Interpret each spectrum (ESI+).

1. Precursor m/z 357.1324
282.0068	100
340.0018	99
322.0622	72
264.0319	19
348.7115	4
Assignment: The ion is C12H25N2O8S+. This scan alone may not settle the call. Some main peaks are unassigned, so the spectrum may be mixed. It comes off at 139 s.

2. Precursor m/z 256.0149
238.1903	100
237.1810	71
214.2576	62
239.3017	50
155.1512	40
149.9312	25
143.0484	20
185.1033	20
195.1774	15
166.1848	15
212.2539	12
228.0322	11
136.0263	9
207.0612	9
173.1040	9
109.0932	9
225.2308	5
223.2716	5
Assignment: Best ion formula, uncertain: C9H8Cl2N5+. This scan alone may not settle the call. Some main peaks are unassigned, so the spectrum may be mixed. It comes off at 135 s.

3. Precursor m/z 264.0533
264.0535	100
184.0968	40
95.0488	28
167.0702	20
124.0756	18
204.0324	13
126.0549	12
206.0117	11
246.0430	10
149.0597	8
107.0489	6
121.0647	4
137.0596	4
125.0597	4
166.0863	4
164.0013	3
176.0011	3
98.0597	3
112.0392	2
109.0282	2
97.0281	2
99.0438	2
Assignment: Best ion formula, uncertain: C9H14NO6S+. This scan alone may not settle the call. It comes off at 173 s.
Peak formulas, by exact mass: 95.0488 C6H7O+ | 97.0281 C5H5O2+ | 98.0597 C5H8NO+ | 99.0438 C5H7O2+ | 107.0489 C7H7O+ | 109.0282 C6H5O2+ | 112.0392 C5H6NO2+ | 121.0647 C8H9O+ | 124.0756 C7H10NO+ | 125.0597 C7H9O2+ | 126.0549 C6H8NO2+ | 137.0596 C8H9O2+ | 164.0013 C4H6NO4S+ | 166.0863 C9H12NO2+ (H2O4S lost) | 167.0702 C9H11O3+ (H3NO3S lost) | 176.0011 C5H6NO4S+ (C4H8O2 lost) | 184.0968 C9H14NO3+ (SO3 lost) | 204.0324 C7H10NO4S+ (C2H4O2 lost) | 206.0117 C6H8NO5S+ (C3H6O lost) | 246.0430 C9H12NO5S+ (H2O lost) | 264.0535 precursor

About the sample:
MS platform: LTQ Velos ETD
Run type: pooled QC
Method: LC-MS/MS lipidomics, positive mode
Project: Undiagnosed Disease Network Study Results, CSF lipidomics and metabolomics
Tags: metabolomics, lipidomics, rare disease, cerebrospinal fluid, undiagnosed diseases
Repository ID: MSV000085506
